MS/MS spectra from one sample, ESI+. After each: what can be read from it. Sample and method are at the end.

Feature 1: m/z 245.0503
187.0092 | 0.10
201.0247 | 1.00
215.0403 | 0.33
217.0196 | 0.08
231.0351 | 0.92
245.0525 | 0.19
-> Mass differences fit CH2O to 215.0403. Tentative formulas, best first: C10H14ClN2OS+ 0.22. Eluted at 21.8 min.

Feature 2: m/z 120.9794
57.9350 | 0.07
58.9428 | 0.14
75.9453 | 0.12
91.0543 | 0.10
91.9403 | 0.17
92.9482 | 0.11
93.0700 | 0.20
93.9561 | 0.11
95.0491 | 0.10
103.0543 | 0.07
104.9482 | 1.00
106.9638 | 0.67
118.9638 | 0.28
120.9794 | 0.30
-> Likely inorganic or metal-containing ion. Confidence 0.80. Eluted at 21.7 min.

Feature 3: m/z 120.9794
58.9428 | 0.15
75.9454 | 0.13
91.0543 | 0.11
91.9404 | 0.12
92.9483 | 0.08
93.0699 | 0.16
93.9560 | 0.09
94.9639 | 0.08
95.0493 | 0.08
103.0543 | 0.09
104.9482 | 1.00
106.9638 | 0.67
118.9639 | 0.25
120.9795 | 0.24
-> Likely inorganic or metal-containing ion. Confidence 0.80. Eluted at 21.5 min.

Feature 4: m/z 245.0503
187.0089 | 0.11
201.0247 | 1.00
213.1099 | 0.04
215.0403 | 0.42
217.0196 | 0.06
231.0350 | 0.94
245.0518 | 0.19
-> Mass differences fit CH2O to 215.0403. Tentative formulas, best first: C10H14ClN2OS+ 0.19. Eluted at 21.4 min.

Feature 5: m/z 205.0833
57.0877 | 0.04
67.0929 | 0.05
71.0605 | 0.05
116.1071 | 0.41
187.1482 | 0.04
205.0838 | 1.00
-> Fragments with one fitting formula: 116.1071 C6H14NO+, 71.0605 C3H7N2+. Eluted at 21.4 min.

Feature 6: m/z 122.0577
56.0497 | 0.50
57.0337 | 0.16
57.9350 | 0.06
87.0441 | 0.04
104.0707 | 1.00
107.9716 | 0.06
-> Tentative composition C7H8NO+. Eluted at 21.5 min.

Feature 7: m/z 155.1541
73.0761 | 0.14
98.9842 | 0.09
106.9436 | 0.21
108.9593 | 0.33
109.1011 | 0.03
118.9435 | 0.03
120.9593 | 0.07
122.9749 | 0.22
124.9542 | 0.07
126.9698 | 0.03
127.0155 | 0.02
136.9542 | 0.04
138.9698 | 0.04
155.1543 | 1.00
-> Fragments with one fitting formula: 109.1011 C8H13+, 73.0761 C3H9N2+. Eluted at 21.4 min.

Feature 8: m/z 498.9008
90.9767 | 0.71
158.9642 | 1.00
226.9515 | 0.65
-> Probably not a sample metabolite as such: salt cluster ion, C7H3O10F6Na6+. Confidence 0.96. Eluted at 21.6 min.

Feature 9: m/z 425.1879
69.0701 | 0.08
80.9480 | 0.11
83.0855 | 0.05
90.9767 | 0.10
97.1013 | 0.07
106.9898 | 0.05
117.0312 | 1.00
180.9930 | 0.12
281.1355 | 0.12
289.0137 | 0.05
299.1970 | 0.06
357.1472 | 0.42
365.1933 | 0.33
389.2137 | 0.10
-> Fragments with one fitting formula: 97.1013 C7H13+, 83.0855 C6H11+, 69.0701 C5H9+. Eluted at 21.6 min.

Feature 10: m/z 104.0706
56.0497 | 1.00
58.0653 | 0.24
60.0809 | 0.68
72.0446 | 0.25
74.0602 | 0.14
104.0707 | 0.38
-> C4H10NO2+; most likely C4H9NO2 as [M+H]+. No structure assigned. Confidence 0.88. Eluted at 21.8 min.
Peaks:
- 56.0497 = C3H6N+ (CH4O2 lost)
- 58.0653 = C3H8N+ (CH2O2 lost)
- 60.0809 = C3H10N+ (CO2 lost)
- 72.0446 = C3H6NO+ (CH4O lost)
- 74.0602 = C3H8NO+ (CH2O lost)
- 104.0707 = C4H10NO2+ precursor

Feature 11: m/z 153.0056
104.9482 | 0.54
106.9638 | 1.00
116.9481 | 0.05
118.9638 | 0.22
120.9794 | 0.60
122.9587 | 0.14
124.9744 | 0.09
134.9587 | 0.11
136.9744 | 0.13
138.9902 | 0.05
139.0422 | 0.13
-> Likely inorganic or metal-containing ion. Confidence 0.80. Eluted at 21.7 min.

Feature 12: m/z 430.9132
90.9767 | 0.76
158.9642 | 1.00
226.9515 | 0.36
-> Probably not a sample metabolite as such: salt cluster ion, C6H6O12Na7+. Confidence 0.84. Eluted at 21.5 min.

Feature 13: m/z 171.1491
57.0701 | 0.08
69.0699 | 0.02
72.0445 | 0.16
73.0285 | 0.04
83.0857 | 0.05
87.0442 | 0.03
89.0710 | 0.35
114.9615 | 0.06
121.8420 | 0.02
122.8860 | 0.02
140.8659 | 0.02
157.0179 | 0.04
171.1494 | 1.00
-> [M+H]+ of C9H18N2O, probably 3-Cyclohexyl-1,1-dimethylurea, CN(C)C(=O)NC1CCCCC1. Confidence 0.73. Eluted at 21.5 min.
Peaks:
- 57.0701 = C4H9+ (C5H10N2O lost)
- 69.0699 = C5H9+ (C4H10N2O lost)
- 72.0445 = C3H6NO+ (C6H13N lost)
- 83.0857 = C6H11+ (*C1CCCCC1)
- 89.0710 = C3H9N2O+ (C6H10 lost)
- 171.1494 = C9H19N2O+ precursor
Chance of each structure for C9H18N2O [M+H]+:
- 3-Cyclohexyl-1,1-dimethylurea, CN(C)C(=O)NC1CCCCC1, p=73%
- something else, p=27%

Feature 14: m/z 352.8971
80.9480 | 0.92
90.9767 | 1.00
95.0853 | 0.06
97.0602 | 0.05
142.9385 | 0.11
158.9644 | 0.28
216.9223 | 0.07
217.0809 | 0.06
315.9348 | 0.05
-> Likely inorganic or metal-containing ion. Confidence 0.80. Eluted at 21.6 min.

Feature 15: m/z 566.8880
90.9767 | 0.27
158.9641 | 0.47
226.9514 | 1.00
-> Likely inorganic or metal-containing ion. Confidence 0.80. Eluted at 21.7 min.

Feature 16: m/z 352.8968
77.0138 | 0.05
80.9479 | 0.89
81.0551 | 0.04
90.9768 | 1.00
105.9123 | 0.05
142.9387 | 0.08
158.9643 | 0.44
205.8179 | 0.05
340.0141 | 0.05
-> Likely inorganic or metal-containing ion. Confidence 0.80. Eluted at 21.4 min.

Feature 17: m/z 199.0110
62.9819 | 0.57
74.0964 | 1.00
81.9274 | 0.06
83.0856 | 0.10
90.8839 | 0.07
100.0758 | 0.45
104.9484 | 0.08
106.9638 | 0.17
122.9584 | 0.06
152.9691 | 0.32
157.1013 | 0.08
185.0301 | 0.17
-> Likely inorganic or metal-containing ion. Confidence 0.80. Eluted at 21.7 min.

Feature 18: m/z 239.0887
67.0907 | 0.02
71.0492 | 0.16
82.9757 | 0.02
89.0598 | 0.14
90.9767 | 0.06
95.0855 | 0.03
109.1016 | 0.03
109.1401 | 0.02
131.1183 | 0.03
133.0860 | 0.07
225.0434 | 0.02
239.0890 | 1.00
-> Fragments with one fitting formula: 133.0860 C6H13O3+, 109.1016 C8H13+, 95.0855 C7H11+, 89.0598 C4H9O2+, 71.0492 C4H7O+. Eluted at 21.8 min.

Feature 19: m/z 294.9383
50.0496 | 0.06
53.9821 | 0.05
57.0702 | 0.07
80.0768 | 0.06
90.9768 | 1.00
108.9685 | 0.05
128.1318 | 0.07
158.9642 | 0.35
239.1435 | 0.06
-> Likely inorganic or metal-containing ion. Confidence 0.80. Eluted at 21.5 min.

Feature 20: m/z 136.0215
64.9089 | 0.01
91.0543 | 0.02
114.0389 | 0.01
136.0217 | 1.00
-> Tentative composition C7H6NS+. Eluted at 21.8 min.

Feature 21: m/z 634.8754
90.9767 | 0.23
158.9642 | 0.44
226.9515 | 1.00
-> Likely inorganic or metal-containing ion. Confidence 0.80. Eluted at 21.4 min.

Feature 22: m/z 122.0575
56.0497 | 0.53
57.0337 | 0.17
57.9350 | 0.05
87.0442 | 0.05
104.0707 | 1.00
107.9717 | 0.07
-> Tentative composition C7H8NO+. Eluted at 21.7 min.

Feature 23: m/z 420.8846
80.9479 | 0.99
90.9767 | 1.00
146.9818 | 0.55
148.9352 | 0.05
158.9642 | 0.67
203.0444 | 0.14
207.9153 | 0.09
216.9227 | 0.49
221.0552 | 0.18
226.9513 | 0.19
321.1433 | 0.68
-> Likely inorganic or metal-containing ion. Confidence 0.80. Eluted at 21.4 min.

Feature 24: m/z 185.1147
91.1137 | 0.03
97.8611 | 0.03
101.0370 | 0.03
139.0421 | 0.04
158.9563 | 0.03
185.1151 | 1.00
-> Tentative composition C8H18NaO3+. Eluted at 21.3 min.

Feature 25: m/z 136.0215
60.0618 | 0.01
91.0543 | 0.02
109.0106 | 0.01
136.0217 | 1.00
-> The ion is C7H6NS+. Eluted at 21.6 min.

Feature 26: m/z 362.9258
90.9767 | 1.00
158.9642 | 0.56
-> Probably not a sample metabolite as such: salt cluster ion, C5H5O10Na6+. Confidence 0.94. Eluted at 21.8 min.

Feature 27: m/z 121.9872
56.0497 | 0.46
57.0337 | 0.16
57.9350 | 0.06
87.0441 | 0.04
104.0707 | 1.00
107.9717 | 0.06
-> Likely inorganic or metal-containing ion. This scan alone may not settle the call. Confidence 0.78. Eluted at 21.7 min.

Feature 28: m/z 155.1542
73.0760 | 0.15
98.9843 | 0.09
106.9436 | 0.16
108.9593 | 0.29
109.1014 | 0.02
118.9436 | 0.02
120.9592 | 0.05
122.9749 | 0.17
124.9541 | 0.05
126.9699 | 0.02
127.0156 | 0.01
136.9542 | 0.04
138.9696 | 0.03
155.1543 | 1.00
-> Tentative composition C9H19N2+. This spectrum alone may not be enough to confirm it. Eluted at 21.6 min.

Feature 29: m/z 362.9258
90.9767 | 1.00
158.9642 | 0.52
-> Probably not a sample metabolite as such: salt cluster ion, C5H5O10Na6+. Confidence 0.94. Eluted at 21.7 min.

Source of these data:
Acquired on: Q Exactive HF
Preparation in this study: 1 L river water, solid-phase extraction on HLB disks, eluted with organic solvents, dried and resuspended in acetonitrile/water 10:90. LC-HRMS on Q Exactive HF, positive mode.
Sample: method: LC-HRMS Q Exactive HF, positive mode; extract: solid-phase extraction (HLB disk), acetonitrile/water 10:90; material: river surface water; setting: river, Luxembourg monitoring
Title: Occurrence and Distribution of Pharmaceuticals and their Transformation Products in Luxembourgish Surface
